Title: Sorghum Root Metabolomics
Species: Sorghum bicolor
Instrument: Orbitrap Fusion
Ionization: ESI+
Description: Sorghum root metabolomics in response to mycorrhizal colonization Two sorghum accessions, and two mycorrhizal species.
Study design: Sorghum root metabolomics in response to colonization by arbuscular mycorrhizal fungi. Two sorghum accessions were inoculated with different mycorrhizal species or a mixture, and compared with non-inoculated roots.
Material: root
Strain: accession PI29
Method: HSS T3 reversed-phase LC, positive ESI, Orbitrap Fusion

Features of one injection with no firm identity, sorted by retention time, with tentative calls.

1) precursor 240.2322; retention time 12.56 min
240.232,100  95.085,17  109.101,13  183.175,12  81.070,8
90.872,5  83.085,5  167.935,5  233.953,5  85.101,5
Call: Ion formula probably C15H30NO+. Confidence 0.60.
Annotated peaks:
- 81.070 C6H9+
- 83.085 C6H11+
- 85.101 C6H13+
- 95.085 C7H11+
- 109.101 C8H13+
- 240.232 C15H30NO+ (precursor)

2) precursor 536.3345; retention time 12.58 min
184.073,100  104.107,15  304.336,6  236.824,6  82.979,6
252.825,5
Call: Probably PC 18:1, C26H50NO8P, as [M+H]+. Confidence 0.72.
Annotated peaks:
- 104.107 C5H14NO+
- 184.073 C5H15NO4P+

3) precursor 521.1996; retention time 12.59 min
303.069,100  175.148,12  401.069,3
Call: Likely formula C24H34O11 ([M+Na]+, ion C24H34NaO11+). Another ion of the same compound would help confirm this. Confidence 0.79.
Annotated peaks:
- 175.148 C13H19+
- 303.069 C10H16NaO9+

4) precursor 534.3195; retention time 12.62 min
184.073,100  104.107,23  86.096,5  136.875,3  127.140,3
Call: Probably PC 18:2, C26H48NO8P, as [M+H]+. Confidence 0.87.
Annotated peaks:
- 86.096 C5H12N+
- 104.107 C5H14NO+
- 184.073 C5H15NO4P+

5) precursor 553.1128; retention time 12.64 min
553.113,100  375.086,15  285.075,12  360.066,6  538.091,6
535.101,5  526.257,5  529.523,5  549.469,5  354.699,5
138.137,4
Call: The ion is C31H21O10+. This scan alone may not settle the call.

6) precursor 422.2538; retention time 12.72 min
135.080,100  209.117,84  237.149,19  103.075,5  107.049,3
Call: Tentatively CCOCC(O)COc1ccc(C(C)(C)c2ccc(OCC(O)CO)cc2)cc1 (C23H32O6, [M+NH4]+). Likely class: Benzene and substituted derivatives. Confidence 0.56.
Annotated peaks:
- 103.075 C5H11O2+
- 135.080 C9H11O+
- 209.117 C12H17O3+
- 237.149 C14H21O3+
Candidates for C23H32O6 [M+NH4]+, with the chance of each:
- CCOCC(O)COc1ccc(C(C)(C)c2ccc(OCC(O)CO)cc2)cc1 (56%)
- other (44%)

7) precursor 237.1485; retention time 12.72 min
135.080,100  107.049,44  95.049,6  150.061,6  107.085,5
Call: Likely formula C14H20O3 ([M+H]+, ion C14H21O3+). Confidence 0.89.
Annotated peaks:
- 95.049 C6H7O+
- 107.049 C7H7O+
- 107.085 C8H11+
- 135.080 C9H11O+

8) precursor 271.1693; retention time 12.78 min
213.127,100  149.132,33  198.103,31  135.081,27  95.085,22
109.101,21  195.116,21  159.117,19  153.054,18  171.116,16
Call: Ion formula probably C18H23O2+. Confidence 0.89.
Annotated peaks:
- 95.085 C7H11+
- 109.101 C8H13+
- 135.081 C9H11O+
- 149.132 C11H17+
- 159.117 C12H15+
- 171.116 C13H15+
- 195.116 C15H15+ loss of C3H8O2
- 198.103 C14H14O+•
- 213.127 C15H17O+ loss of C3H6O

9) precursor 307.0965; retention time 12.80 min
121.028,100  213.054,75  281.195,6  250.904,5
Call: Likely formula C19H14O4 ([M+H]+, ion C19H15O4+). Confidence 0.78.
Annotated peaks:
- 121.028 C7H5O2+
- 213.054 C13H9O3+ loss of C6H6O
Candidates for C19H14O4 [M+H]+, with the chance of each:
- Cc1ccc2occ(C=CC(=O)c3ccccc3O)c(=O)c2c1 (24%)
- other (76%)

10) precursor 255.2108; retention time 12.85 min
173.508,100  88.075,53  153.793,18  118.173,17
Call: Ion formula probably C19H27+. This scan alone may not settle the call. Some main peaks are unassigned, so the spectrum may be mixed.

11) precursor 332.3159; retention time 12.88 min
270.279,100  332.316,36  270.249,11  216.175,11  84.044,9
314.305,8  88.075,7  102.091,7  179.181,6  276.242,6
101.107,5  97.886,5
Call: Likely formula C19H41NO3 ([M+H]+, ion C19H42NO3+). Confidence 0.80.
Annotated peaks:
- 84.044 C4H6NO+
- 88.075 C4H10NO+
- 102.091 C5H12NO+
- 270.279 C17H36NO+ loss of C2H6O2
- 314.305 C19H40NO2+ loss of H2O
- 332.316 C19H42NO3+ (precursor)
Candidates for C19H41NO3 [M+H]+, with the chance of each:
- CCCCCCCCCCCCCN(CCO)CCOCCO (in silico) (16%)
- other (84%)

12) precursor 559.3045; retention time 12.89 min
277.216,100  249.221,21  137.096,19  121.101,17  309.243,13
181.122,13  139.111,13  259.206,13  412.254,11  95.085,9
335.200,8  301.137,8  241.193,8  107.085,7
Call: Fragments with one fitting formula: 139.111 C9H15O+, 137.096 C9H13O+, 121.101 C9H13+, 107.085 C8H11+, 95.085 C7H11+.

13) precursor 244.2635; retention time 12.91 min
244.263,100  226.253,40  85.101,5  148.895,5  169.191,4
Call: Likely formula C15H33NO ([M+H]+, ion C15H34NO+). Confidence 0.89.
Annotated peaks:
- 85.101 C6H13+
- 226.253 C15H32N+ loss of H2O
- 244.263 C15H34NO+ (precursor)

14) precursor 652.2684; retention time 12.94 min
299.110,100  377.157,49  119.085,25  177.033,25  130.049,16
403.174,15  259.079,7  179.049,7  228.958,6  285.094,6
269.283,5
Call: Fragments with one fitting formula: 130.049 C5H8NO3+, 119.085 C9H11+.

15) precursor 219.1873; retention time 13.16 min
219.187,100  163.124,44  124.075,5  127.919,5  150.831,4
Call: Ion formula probably C12H28OP+. Confidence 0.89.
Annotated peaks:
- 163.124 C8H20OP+ loss of C4H8
- 219.187 C12H28OP+ (precursor)
Candidates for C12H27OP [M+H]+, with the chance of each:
- Tributylphosphine oxide, CCCCP(=O)(CCCC)CCCC (37%)
- other (63%)

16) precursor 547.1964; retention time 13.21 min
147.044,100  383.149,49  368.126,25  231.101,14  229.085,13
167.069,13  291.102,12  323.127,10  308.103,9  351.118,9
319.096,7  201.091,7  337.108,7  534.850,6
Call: Likely formula C31H30O9 ([M+H]+, ion C31H31O9+). Confidence 0.73.
Annotated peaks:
- 147.044 C9H7O2+
- 167.069 C9H11O3+
- 201.091 C13H13O2+
- 229.085 C14H13O3+
- 231.101 C14H15O3+
- 291.102 C19H15O3+
- 319.096 C20H15O4+
- 323.127 C20H19O4+
- 383.149 C22H23O6+

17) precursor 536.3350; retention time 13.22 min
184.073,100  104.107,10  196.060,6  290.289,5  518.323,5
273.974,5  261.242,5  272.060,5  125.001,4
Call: Tentatively the lipid LPC 18:2;O (C26H50NO8P, [M+H]+). Confidence 0.91.
Annotated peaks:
- 104.107 C5H14NO+
- 184.073 C5H15NO4P+
- 196.060 C9H10NO4+
- 261.242 C15H33O3+
- 518.323 C26H49NO7P+ loss of H2O

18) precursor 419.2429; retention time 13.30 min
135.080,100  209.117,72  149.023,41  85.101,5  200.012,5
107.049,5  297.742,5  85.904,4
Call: Likely CC(C)OCC(O)COc1ccc(C(C)(C)c2ccc(OCC(O)CO)cc2)cc1 (C24H34O6, [M+H]+). Likely class: Benzene and substituted derivatives. Confidence 0.70.
Annotated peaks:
- 85.101 C6H13+
- 107.049 C7H7O+
- 135.080 C9H11O+
- 149.023 C8H5O3+
- 209.117 C12H17O3+
Candidates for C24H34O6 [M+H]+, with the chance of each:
- CC(C)OCC(O)COc1ccc(C(C)(C)c2ccc(OCC(O)CO)cc2)cc1 (70%)
- other (30%)

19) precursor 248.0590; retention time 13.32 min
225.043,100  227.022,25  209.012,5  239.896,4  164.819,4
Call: Likely siloxane background ion. Confidence 0.95.

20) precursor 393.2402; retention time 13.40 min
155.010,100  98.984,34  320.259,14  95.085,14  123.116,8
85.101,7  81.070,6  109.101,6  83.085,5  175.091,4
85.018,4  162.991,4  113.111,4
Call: The ion is C19H38O6P+. Likely class: Glycerophospholipids. Confidence 0.99.
Annotated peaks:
- 81.070 C6H9+
- 83.085 C6H11+
- 85.101 C6H13+
- 95.085 C7H11+
- 98.984 H4O4P+
- 109.101 C8H13+
- 123.116 C9H15+
- 155.010 C3H8O5P+

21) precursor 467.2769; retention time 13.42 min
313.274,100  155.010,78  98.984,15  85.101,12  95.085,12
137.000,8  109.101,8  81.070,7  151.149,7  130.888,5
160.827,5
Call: The ion is C22H44O8P+. Likely class: Glycerophospholipids. Confidence 0.95.
Annotated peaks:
- 81.070 C6H9+
- 85.101 C6H13+
- 95.085 C7H11+
- 98.984 H4O4P+
- 109.101 C8H13+
- 137.000 C3H6O4P+
- 155.010 C3H8O5P+

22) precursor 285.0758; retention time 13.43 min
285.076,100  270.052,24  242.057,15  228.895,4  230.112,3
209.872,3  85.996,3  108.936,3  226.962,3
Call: Likely formula C16H12O5 ([M+H]+, ion C16H13O5+). This scan alone may not settle the call. Confidence 0.74.
Annotated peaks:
- 242.057 C14H10O4+•
- 270.052 C15H10O5+•
- 285.076 C16H13O5+ (precursor)
Candidates, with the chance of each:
- Acacetin, COc1ccc(-c2cc(=O)c3c(O)cc(O)cc3o2)cc1 as [M+H]+ (25%)
- Obtusifolin, COc1c(O)c(C)cc2c1C(=O)c1c(O)cccc1C2=O as [M+H]+ (6%)
- 2-(3-hydroxy-4-methoxyphenyl)chromenylium-5,7-diol, COc1ccc(-c2ccc3c(O)cc(O)cc3[o+]2)cc1O as [M]+ (6%)
- biochanin A, COc1ccc(-c2coc3cc(O)cc(O)c3c2=O)cc1 as [M+H]+ (4%)
- other (59%)

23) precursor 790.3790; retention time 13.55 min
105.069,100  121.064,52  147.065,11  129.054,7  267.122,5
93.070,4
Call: Ion formula probably C44H56NO12+. Another ion of the same compound would help confirm this. Confidence 0.59.
Annotated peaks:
- 93.070 C7H9+
- 105.069 C8H9+
- 121.064 C8H9O+
- 129.054 C6H9O3+
- 147.065 C6H11O4+
- 267.122 C14H19O5+

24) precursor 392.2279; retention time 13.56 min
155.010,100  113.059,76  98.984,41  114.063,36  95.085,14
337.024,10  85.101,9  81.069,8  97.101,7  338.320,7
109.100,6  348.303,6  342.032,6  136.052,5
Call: Ion formula probably C18H34NO8+. Another ion of the same compound would help confirm this. Some main peaks are unassigned, so the spectrum may be mixed.

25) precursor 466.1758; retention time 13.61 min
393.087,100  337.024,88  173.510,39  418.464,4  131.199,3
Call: Ion formula probably C19H34NO8P2+. Another ion of the same compound would help confirm this.

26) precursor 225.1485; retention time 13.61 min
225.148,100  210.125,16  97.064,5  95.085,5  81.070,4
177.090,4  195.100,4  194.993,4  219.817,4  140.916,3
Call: Ion formula probably C13H21O3+. Confidence 0.89.
Annotated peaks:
- 81.070 C6H9+
- 95.085 C7H11+
- 97.064 C6H9O+
- 177.090 C11H13O2+ loss of C2H8O
- 210.125 C12H18O3+•
- 225.148 C13H21O3+ (precursor)

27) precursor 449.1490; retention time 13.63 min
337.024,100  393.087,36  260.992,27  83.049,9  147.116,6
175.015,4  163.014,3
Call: Likely formula C19H30O8P2 ([M+H]+, ion C19H31O8P2+).

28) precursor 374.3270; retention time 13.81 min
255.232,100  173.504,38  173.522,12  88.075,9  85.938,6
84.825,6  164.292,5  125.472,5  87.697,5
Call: Ion formula probably C21H44NO4+. Confidence 0.88.
Annotated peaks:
- 88.075 C4H10NO+
- 255.232 C16H31O2+

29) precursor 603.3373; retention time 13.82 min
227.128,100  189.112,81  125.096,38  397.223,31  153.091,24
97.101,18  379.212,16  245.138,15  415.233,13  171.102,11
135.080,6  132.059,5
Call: Ion formula probably C30H51O12+.
Annotated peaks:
- 97.101 C7H13+
- 125.096 C8H13O+
- 135.080 C9H11O+
- 153.091 C9H13O2+
- 171.102 C9H15O3+
- 189.112 C9H17O4+
- 227.128 C12H19O4+
- 245.138 C12H21O5+
